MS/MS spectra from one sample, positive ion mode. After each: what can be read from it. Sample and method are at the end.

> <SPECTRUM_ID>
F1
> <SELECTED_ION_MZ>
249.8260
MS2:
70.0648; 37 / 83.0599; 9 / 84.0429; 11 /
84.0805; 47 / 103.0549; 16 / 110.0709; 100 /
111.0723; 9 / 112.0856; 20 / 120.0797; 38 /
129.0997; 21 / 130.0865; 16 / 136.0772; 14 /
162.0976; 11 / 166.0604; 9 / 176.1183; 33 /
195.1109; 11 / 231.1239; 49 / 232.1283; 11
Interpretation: No annotation. Eluted at 22 s.

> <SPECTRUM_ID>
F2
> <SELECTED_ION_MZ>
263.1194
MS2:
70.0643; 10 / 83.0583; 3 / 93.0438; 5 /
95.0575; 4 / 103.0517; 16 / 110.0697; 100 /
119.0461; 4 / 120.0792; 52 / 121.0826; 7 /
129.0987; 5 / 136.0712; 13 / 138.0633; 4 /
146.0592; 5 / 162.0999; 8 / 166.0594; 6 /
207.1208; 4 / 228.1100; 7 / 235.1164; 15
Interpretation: Low-mass fragments fit 93.0438 C5H5N2+, 70.0643 C4H8N+. Eluted at 107 s.

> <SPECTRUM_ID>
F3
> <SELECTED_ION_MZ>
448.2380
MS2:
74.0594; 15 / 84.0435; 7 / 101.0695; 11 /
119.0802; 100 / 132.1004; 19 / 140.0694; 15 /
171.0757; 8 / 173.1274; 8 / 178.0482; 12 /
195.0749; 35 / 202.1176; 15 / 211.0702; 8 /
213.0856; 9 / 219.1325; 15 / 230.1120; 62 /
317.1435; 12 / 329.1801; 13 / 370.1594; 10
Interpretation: Low-mass fragments fit 171.0757 C7H11N2O3+, 84.0435 C4H6NO+, 74.0594 C3H8NO+. Eluted at 61 s.

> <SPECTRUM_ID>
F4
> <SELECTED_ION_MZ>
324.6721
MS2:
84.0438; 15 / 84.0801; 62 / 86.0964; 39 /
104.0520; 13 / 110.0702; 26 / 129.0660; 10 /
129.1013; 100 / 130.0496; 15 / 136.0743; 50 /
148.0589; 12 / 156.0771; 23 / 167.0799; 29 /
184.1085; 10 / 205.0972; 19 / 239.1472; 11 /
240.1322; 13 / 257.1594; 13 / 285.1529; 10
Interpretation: Low-mass fragments fit 86.0964 C5H12N+, 84.0801 C5H10N+, 84.0438 C4H6NO+. Possible markers: 86.0964 (leucine or isoleucine immonium), 84.0801 (lysine or pipecolate immonium), 84.0438 (glutamate or glutamine fragment). Eluted at 38 s.

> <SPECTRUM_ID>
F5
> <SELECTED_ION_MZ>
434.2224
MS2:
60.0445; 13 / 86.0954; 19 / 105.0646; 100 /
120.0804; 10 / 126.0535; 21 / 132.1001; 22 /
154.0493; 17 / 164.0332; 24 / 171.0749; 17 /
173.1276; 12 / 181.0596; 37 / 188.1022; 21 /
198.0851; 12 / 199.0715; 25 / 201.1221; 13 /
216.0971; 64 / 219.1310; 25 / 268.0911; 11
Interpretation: Low-mass fragments fit 60.0445 C2H6NO+. Eluted at 53 s.

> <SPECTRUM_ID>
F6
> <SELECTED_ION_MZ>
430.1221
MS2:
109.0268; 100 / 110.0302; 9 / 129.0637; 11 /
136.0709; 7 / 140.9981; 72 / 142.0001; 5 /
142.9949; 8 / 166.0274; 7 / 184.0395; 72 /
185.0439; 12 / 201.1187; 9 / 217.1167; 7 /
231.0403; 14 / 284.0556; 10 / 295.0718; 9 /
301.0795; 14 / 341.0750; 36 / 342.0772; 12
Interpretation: Formula candidates: C22H19F3N3OS+ (94% of fragment height). Top candidate: [M+H]+ of C22H18F3N3OS. Assuming C22H19F3N3OS+: assigned ions: 184.0395 C6H9F3NS+, 140.9981 C4H4F3S+, 129.0637 C3H8F3N2+. Eluted at 127 s.

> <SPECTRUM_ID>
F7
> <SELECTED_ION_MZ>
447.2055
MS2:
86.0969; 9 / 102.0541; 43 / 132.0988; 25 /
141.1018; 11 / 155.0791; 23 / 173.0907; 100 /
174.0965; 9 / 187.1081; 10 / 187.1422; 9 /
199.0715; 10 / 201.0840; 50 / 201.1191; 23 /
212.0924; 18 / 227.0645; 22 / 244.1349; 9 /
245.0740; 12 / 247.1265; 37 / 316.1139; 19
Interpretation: Low-mass fragments fit 102.0541 C4H8NO2+, 86.0969 C5H12N+. Eluted at 79 s.

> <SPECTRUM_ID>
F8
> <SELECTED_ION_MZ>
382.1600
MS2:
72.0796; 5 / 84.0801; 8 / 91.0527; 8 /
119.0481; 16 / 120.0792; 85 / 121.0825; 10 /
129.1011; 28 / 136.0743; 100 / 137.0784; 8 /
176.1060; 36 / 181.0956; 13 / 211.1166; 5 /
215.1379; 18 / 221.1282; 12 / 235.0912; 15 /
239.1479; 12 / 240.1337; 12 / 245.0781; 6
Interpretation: Composition C17H24N3O7+; not identified further. This scan alone may not settle the call. Eluted at 45 s.

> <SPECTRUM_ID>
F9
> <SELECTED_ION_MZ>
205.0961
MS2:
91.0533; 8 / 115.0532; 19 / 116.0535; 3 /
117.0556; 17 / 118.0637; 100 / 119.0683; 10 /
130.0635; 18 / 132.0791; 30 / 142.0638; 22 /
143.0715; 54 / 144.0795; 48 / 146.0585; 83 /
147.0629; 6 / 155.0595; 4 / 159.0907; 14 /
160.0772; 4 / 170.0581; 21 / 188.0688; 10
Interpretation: Mass differences fit NH3 to 188.0688, H2O + NH3 to 170.0581, CH2O2 to 159.0907, C2H5NO2 to 130.0635. Low-mass fragments fit 159.0907 C10H11N2+, 115.0532 C9H7+, 91.0533 C7H7+. Eluted at 58 s.

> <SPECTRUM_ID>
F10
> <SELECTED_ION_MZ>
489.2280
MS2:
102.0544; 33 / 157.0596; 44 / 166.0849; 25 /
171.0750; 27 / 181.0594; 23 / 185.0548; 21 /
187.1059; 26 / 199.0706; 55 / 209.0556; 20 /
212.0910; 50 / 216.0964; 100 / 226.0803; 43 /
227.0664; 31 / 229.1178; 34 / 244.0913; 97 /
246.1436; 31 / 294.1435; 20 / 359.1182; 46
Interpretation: Low-mass fragments fit 102.0544 C4H8NO2+. Eluted at 61 s.

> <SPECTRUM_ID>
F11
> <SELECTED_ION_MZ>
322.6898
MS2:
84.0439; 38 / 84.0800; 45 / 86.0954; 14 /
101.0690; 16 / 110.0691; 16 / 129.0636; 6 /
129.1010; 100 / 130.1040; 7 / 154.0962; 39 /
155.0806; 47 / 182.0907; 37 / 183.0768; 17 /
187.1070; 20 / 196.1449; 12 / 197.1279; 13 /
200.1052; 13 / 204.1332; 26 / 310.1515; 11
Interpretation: Low-mass fragments fit 84.0800 C5H10N+, 84.0439 C4H6NO+. Possible markers: 84.0800 (lysine or pipecolate immonium), 84.0439 (glutamate or glutamine fragment). Eluted at 27 s.

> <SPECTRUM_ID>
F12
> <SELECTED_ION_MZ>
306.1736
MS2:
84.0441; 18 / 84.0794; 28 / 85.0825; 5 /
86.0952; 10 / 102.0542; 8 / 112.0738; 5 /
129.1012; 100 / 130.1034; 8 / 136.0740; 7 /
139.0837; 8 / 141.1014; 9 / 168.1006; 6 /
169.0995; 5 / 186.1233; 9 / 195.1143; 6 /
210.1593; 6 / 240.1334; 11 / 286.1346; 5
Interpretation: Low-mass fragments fit 102.0542 C4H8NO2+, 84.0441 C4H6NO+. Possible markers: 84.0441 (glutamate or glutamine fragment). Eluted at 71 s.

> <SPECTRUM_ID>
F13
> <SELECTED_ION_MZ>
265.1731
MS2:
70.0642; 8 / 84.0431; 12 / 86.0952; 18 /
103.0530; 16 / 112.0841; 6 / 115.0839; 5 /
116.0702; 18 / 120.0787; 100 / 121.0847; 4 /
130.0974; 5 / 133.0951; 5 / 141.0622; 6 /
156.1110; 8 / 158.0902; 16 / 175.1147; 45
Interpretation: Low-mass fragments fit 70.0642 C4H8N+. Eluted at 102 s.

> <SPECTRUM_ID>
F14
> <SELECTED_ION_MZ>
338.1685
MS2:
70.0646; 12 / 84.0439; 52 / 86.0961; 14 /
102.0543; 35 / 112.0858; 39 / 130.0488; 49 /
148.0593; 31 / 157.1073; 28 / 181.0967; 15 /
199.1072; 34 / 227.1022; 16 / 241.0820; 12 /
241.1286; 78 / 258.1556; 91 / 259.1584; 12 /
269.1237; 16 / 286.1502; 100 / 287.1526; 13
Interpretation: Low-mass fragments fit 157.1073 C6H13N4O+, 102.0543 C4H8NO2+, 86.0961 C5H12N+, 84.0439 C4H6NO+, 70.0646 C4H8N+. Possible markers: 84.0439 (glutamate or glutamine fragment). Eluted at 36 s.

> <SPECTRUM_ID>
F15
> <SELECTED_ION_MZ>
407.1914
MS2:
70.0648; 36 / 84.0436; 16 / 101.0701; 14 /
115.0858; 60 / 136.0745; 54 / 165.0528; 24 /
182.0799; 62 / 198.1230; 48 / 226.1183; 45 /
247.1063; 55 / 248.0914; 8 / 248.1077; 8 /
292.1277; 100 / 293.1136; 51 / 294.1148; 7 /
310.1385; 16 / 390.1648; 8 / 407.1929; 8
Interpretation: [M+H]+ of C19H26N4O6; probably Pro-Gln-Tyr, NC(=O)CCC(NC(=O)C1CCCN1)C(=O)NC(Cc1ccc(O)cc1)C(=O)O or a near isomer. Likely class: Polypeptides. Eluted at 44 s.
Annotated peaks: 70.0648 C4H8N+; 84.0436 C4H6NO+; 101.0701 C4H9N2O+; 115.0858 C5H11N2O+; 165.0528 C7H7N3O2+•; 182.0799 C7H10N4O2+•; 198.1230 C9H16N3O2+; 226.1183 C10H16N3O3+; 247.1063 C13H15N2O3+; 248.0914 C13H14NO4+; 292.1277 C14H18N3O4+; 293.1136 C14H17N2O5+; 310.1385 C14H20N3O5+; 390.1648 C19H24N3O6+; 407.1929 precursor
Candidates for C19H26N4O6 [M+H]+, with the chance of each: Pro-Gln-Tyr, NC(=O)CCC(NC(=O)C1CCCN1)C(=O)NC(Cc1ccc(O)cc1)C(=O)O (79%); none of these (21%)

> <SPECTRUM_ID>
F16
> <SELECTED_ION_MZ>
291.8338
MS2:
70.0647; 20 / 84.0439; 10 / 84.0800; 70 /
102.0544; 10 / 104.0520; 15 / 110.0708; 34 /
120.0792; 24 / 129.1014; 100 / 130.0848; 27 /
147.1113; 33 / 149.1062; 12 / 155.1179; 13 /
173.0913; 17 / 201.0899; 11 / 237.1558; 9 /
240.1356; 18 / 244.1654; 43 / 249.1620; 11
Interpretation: Low-mass fragments fit 84.0800 C5H10N+, 84.0439 C4H6NO+, 70.0647 C4H8N+. Possible markers: 84.0800 (lysine or pipecolate immonium), 70.0647 (proline immonium). Eluted at 34 s.

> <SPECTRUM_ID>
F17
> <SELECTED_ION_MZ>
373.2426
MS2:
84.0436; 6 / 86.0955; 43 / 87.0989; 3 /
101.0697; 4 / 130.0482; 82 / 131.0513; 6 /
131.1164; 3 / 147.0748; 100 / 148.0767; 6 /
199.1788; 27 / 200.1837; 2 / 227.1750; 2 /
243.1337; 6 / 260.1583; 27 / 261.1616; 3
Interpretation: Low-mass fragments fit 86.0955 C5H12N+, 84.0436 C4H6NO+. Possible markers: 86.0955 (leucine or isoleucine immonium). Eluted at 63 s.

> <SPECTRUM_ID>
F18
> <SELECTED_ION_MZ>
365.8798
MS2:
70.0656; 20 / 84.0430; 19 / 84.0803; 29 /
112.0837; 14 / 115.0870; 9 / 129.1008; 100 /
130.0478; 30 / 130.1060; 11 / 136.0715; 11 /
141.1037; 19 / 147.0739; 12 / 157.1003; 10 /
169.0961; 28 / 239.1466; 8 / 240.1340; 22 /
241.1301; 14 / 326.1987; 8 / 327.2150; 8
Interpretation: Low-mass fragments fit 157.1003 C12H13+, 115.0870 C5H11N2O+, 84.0803 C5H10N+, 70.0656 C4H8N+. Possible markers: 84.0803 (lysine or pipecolate immonium), 70.0656 (proline immonium). Eluted at 49 s.

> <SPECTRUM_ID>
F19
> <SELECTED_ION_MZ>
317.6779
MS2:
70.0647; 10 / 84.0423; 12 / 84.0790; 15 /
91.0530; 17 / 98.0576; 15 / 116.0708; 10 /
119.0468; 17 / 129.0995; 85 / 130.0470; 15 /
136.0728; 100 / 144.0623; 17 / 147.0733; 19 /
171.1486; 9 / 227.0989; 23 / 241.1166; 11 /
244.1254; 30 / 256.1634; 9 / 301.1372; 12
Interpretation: Low-mass fragments fit 116.0708 C5H10NO2+, 70.0647 C4H8N+. Eluted at 127 s.

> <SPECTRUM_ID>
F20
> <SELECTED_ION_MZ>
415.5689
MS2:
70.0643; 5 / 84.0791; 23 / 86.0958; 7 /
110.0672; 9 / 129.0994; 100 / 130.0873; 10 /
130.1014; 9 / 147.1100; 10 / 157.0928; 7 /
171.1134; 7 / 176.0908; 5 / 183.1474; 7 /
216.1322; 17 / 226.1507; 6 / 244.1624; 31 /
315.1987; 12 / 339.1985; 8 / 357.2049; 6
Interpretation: Low-mass fragments fit 86.0958 C5H12N+, 70.0643 C4H8N+. Eluted at 114 s.

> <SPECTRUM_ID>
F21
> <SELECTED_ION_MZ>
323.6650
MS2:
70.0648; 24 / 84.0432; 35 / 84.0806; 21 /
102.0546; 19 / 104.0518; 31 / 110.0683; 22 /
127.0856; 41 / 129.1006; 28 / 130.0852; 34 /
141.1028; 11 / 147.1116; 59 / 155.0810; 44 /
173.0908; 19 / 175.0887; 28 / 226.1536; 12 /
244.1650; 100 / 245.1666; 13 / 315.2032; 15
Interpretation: Low-mass fragments fit 102.0546 C4H8NO2+, 84.0806 C5H10N+, 70.0648 C4H8N+. Possible markers: 84.0806 (lysine or pipecolate immonium), 70.0648 (proline immonium). Eluted at 30 s.

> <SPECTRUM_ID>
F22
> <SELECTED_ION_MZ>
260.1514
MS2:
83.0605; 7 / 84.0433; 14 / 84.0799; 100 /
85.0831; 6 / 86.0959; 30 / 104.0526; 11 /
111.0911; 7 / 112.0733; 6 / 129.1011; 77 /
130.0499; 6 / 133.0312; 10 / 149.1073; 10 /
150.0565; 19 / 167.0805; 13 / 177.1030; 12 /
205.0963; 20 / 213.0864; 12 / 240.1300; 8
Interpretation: Tentative composition C12H22NO5+. The call may need more than this one scan. Eluted at 32 s.

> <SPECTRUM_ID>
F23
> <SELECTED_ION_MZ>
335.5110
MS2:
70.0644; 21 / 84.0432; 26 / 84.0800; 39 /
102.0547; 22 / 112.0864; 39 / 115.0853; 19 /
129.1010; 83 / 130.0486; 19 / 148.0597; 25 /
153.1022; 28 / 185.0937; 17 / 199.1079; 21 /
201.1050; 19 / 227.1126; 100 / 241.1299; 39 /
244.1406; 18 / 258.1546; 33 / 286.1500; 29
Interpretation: Low-mass fragments fit 112.0864 C5H10N3+, 102.0547 C4H8NO2+, 84.0800 C5H10N+, 70.0644 C4H8N+. Possible markers: 84.0800 (lysine or pipecolate immonium), 70.0644 (proline immonium). Eluted at 40 s.

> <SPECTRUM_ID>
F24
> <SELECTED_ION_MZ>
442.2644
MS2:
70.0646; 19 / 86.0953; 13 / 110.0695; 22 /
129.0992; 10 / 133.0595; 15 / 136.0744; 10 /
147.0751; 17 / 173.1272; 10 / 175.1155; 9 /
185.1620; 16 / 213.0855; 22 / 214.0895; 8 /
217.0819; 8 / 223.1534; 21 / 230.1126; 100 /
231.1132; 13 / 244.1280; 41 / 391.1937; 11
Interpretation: Low-mass fragments fit 70.0646 C4H8N+. Possible markers: 70.0646 (proline immonium). Eluted at 60 s.

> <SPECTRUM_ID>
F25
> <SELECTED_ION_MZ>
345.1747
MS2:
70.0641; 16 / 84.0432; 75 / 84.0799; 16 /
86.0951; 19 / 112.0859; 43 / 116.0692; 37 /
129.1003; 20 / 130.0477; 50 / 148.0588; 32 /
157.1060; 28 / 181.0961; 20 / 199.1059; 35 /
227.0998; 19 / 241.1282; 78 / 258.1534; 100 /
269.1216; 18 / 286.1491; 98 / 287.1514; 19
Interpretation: Low-mass fragments fit 84.0799 C5H10N+. Possible markers: 84.0799 (lysine or pipecolate immonium). Eluted at 79 s.

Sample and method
Species: Mus musculus
Acquired on: impact
Method: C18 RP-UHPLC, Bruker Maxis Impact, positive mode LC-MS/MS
